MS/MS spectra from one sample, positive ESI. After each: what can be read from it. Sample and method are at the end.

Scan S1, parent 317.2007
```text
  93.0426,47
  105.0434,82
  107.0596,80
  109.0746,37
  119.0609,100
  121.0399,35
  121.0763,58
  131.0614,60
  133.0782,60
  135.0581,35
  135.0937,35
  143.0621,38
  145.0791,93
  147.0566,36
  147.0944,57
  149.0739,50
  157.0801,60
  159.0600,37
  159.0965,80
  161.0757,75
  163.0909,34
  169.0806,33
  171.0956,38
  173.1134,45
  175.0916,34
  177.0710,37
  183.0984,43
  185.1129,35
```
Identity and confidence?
Small ions: 119.0609 C7H7N2+. Observed at 61 s.

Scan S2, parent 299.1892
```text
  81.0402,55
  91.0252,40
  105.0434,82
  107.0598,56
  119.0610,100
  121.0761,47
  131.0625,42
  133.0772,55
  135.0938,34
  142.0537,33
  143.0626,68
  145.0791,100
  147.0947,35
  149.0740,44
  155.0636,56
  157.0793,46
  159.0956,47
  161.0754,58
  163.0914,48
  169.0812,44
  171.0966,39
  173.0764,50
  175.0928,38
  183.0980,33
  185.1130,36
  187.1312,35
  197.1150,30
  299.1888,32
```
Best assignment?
Small ions: 107.0598 C6H7N2+. Observed at 98 s.

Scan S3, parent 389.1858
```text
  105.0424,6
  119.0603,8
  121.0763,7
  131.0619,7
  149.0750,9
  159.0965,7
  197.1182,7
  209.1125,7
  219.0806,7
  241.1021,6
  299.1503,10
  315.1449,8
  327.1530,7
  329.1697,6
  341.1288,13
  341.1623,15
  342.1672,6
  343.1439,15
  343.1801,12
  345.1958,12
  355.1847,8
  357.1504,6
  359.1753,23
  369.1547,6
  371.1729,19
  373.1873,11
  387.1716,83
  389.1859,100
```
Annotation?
Tentative composition C19H26ClN6O+. A better scan would help confirm this. Observed at 90 s.

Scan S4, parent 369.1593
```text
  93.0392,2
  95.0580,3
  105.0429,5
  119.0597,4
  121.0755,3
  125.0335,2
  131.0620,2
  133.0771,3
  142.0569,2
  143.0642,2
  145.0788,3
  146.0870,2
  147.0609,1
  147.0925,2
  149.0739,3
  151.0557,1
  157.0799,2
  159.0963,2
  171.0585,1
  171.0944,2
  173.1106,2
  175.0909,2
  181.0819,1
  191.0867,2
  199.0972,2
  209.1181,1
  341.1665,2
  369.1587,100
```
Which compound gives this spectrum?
No annotation. Observed at 107 s.

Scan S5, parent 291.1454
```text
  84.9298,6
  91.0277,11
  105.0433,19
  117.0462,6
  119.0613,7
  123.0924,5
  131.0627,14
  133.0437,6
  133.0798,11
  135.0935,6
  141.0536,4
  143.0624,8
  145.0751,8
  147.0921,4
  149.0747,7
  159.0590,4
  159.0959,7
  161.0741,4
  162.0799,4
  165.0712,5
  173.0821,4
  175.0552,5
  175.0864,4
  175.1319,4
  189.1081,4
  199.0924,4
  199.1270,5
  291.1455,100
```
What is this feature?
Small ions: 173.0821 C9H9N4+, 147.0921 C9H11N2+. Observed at 81 s.

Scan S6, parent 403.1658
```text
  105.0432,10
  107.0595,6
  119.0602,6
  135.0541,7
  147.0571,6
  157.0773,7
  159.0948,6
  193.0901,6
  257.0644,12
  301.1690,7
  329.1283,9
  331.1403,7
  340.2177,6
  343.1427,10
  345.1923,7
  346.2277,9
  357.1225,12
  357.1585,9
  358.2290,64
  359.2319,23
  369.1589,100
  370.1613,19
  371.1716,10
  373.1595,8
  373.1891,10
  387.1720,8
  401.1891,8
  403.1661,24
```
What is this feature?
Mass differences fit C2H6O to 357.1225. Small ions: 119.0602 C7H7N2+. Observed at 73 s.

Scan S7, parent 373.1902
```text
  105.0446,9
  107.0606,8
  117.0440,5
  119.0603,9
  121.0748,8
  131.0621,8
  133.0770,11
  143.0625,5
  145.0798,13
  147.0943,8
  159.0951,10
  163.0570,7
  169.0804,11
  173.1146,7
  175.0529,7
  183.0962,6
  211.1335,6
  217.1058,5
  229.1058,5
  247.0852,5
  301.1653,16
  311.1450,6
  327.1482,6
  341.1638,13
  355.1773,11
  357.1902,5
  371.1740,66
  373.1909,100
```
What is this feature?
Mass differences fit CH4O to 341.1638. Small ions: 119.0603 C7H7N2+, 107.0606 C6H7N2+, 105.0446 C6H5N2+. Observed at 110 s.

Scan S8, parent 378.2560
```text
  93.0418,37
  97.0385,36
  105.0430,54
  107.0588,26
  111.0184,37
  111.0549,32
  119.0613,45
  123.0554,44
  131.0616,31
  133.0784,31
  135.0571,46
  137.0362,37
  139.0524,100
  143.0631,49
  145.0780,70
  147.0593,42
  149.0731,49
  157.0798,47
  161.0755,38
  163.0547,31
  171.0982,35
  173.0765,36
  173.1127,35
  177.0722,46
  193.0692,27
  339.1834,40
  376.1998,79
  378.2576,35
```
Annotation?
Small ions: 163.0547 C13H7+, 123.0554 C6H7N2O+, 111.0549 C5H7N2O+, 111.0184 C4H3N2O2+. Observed at 55 s.

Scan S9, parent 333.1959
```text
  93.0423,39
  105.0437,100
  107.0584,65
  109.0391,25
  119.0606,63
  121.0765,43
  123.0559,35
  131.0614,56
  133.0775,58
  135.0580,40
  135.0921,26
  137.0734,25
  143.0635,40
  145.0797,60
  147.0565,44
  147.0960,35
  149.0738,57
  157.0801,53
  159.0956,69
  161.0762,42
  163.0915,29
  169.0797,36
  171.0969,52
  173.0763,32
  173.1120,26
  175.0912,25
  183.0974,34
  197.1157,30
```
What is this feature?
Small ions: 135.0921 C8H11N2+, 123.0559 C6H7N2O+, 119.0606 C7H7N2+, 109.0391 C5H5N2O+. Observed at 86 s.

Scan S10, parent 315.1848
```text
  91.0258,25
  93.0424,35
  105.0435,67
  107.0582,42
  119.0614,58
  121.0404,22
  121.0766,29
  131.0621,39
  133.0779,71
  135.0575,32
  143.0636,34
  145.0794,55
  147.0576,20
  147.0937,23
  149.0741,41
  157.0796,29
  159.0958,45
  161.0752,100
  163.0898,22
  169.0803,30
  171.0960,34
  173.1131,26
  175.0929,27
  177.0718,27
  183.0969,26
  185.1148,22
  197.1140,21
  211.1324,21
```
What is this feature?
No confident match or formula. Observed at 92 s.

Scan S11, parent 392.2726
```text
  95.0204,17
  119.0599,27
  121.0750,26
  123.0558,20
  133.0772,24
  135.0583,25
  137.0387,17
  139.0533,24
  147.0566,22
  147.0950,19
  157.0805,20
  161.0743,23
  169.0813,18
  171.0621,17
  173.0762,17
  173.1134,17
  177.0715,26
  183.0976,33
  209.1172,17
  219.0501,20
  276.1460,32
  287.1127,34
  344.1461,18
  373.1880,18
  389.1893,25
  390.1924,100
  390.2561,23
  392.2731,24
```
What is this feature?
Small ions: 123.0558 C6H7N2O+, 119.0599 C7H7N2+. Observed at 51 s.

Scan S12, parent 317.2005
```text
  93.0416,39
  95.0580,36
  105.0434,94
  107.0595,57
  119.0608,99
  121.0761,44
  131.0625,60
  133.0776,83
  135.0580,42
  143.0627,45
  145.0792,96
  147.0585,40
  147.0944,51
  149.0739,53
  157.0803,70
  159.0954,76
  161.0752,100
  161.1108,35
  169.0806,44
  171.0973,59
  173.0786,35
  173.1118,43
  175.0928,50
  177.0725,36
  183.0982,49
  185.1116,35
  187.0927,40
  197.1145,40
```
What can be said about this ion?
Small ions: 119.0608 C7H7N2+. Observed at 102 s.

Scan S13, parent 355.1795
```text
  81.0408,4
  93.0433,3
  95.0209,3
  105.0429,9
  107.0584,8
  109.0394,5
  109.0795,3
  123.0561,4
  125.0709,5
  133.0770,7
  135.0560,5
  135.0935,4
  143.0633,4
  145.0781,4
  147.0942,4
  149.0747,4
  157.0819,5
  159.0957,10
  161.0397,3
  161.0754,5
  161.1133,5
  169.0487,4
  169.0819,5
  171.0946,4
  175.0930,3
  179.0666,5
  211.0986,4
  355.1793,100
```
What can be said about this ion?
Small ions: 125.0709 C6H9N2O+, 109.0394 C5H5N2O+. Observed at 106 s.

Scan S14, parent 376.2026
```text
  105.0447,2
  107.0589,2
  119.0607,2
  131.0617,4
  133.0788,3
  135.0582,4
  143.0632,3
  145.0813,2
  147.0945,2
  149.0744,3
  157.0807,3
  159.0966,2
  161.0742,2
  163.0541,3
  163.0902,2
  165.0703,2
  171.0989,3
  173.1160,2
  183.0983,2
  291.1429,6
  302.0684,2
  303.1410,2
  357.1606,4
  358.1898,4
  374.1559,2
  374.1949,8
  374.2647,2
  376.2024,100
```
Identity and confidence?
Small ions: 165.0703 C13H9+, 119.0607 C7H7N2+, 105.0447 C6H5N2+. Observed at 72 s.

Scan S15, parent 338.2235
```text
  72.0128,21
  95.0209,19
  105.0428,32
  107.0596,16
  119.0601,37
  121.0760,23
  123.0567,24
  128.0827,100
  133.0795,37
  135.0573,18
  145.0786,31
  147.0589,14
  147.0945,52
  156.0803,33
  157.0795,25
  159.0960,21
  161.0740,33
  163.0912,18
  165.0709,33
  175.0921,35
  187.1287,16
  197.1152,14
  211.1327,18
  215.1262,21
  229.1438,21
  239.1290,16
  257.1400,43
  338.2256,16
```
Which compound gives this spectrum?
Small ions: 156.0803 C11H10N+, 119.0601 C7H7N2+. Observed at 48 s.

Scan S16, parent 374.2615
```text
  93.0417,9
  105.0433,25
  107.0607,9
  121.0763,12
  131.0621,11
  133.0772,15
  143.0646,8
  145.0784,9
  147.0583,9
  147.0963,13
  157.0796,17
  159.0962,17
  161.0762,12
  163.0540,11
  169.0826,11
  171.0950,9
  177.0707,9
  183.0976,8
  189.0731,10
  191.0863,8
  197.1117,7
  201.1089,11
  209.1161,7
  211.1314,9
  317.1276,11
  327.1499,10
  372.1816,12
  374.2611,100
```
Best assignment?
Small ions: 107.0607 C6H7N2+. Observed at 107 s.

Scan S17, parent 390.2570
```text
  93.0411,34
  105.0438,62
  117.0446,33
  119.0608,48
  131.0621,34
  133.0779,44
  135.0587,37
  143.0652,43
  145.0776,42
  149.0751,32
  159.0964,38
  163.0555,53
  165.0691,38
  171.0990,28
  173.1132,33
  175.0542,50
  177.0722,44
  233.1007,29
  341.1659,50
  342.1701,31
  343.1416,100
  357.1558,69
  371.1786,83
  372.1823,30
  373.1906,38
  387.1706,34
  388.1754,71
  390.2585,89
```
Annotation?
Small ions: 119.0608 C7H7N2+, 117.0446 C7H5N2+. Observed at 71 s.

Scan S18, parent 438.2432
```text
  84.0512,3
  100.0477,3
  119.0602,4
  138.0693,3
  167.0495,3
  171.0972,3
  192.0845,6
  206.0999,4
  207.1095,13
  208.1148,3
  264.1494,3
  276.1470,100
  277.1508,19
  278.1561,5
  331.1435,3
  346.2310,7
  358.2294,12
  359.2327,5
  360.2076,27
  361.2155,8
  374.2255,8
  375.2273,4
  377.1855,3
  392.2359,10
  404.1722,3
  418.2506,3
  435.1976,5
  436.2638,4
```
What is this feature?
Mass differences fit CH2O2 to 392.2359. Candidate ion formulas, none certain: C22H36N3O4S+ 0.63. If right, neutral C22H35N3O4S, [M+H]+. Assuming C22H36N3O4S+: peaks explained: 392.2359 C21H34N3O2S+, 375.2273 C21H31N2O4+, 374.2255 C21H32N3OS+, 361.2155 C17H33N2O4S+, 346.2310 C20H32N3S+, 192.0845 C11H14NS+. Observed at 53 s.

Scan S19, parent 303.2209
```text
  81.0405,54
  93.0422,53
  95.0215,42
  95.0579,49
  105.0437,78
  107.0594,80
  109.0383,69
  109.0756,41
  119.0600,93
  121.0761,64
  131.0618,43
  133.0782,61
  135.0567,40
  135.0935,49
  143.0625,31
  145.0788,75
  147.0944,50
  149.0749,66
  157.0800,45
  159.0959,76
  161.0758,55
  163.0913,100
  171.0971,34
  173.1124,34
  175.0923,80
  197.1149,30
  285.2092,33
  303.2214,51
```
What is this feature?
Mass differences fit H2O to 285.2092. Observed at 82 s.

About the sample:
Source: Sarcophyton glaucum
MS platform: maXis
Run details: latitude and longitude as deposited: 7.21 N, 134.38 E; genotype: clade D; extract: dichloromethane-methanol (1:1); method: C18 reverse phase, ESI positive, maXis; material: soft coral tissue, dried
Study: Sarcophyton coral samples from Palau
MassIVE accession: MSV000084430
